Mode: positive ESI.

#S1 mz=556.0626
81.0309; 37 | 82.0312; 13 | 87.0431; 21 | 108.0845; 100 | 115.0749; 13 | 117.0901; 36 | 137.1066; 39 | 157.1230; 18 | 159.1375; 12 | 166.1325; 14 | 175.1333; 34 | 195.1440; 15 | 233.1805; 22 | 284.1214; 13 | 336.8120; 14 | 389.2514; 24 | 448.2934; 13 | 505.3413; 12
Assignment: Ion formula probably C22H18Cl2F6N3O3+. A better scan would help confirm this. It comes off at 9.0 min.

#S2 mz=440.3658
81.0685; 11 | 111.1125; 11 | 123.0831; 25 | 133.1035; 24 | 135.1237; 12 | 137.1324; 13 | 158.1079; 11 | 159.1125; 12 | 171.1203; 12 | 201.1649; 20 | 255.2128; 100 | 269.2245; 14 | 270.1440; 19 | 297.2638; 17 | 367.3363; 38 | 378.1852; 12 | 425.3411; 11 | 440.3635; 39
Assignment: By mass alone: 159.1125 C7H15N2O2+, 137.1324 C10H17+. Formula: undetermined. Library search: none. It comes off at 8.9 min.

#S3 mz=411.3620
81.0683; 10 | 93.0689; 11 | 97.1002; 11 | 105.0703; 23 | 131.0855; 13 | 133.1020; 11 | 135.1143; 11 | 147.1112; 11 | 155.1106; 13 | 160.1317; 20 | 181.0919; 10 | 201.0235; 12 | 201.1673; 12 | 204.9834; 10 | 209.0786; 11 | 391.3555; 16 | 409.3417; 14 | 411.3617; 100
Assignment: Composition C29H47O+; not identified further. A better scan would help confirm this. It comes off at 8.9 min.

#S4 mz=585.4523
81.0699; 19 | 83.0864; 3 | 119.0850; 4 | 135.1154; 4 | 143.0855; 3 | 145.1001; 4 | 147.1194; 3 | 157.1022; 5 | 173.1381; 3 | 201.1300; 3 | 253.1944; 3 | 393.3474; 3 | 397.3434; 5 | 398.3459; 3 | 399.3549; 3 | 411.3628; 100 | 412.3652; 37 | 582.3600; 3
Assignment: Ion formula probably C37H61O5+. It comes off at 8.9 min.
Ranked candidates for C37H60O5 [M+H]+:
0.14 CC1(C)CCC2(C(=O)OCCCCCCC(=O)O)CCC3(C)C(=CCC4C5(C)CCC(O)C(C)(C)C5CCC43C)C2C1
0.03 CC(OC(=O)C(C)(C)C)OC(=O)C12CCC(C)C(C)C1C1=CCC3C4(C)CCC(O)C(C)(C)C4CCC3(C)C1(C)CC2
0.83 other
Assigned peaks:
81.0699: C6H9+
411.3628: C29H47O+

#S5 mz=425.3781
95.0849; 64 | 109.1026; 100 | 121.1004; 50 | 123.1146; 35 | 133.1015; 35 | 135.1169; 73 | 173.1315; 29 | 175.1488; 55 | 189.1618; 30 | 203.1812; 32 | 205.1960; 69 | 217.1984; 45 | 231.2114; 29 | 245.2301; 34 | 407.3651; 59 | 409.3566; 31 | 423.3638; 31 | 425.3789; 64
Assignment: Composition C30H49O+; not identified further. It comes off at 8.9 min.

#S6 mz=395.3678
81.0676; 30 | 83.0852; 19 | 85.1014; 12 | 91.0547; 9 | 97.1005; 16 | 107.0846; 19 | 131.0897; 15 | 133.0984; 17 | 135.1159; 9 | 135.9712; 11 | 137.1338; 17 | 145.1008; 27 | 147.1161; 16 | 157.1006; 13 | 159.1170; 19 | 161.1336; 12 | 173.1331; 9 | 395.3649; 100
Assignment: Ion formula probably C29H47+. It comes off at 9.0 min.

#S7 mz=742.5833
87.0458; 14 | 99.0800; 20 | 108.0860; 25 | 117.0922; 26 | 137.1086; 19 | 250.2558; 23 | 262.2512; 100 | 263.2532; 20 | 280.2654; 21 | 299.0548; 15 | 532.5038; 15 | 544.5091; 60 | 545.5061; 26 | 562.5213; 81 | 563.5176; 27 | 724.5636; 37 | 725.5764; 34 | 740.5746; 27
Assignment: Composition C42H80NO9+; not identified further. A better scan would help confirm this. It comes off at 8.9 min.

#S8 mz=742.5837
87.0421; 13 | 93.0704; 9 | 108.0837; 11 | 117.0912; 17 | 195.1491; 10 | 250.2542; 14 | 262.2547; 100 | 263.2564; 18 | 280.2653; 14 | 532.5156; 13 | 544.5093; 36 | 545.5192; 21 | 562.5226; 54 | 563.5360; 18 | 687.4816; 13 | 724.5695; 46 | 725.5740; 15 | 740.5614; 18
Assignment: Composition C42H80NO9+; not identified further. A better scan would help confirm this. It comes off at 8.9 min.

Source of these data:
Organism or sample type: Homo sapiens
MS platform: maXis
Preparation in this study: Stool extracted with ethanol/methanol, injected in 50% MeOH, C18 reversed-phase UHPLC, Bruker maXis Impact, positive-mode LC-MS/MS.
Extract: ethanol extraction
Material: stool
Recent antibiotic use: <12 months
Project: CMI - UVA Fecal Metabolomics 10.11.2018
Tags: CMI, GNPS, Fecal, Metabolomics
Repository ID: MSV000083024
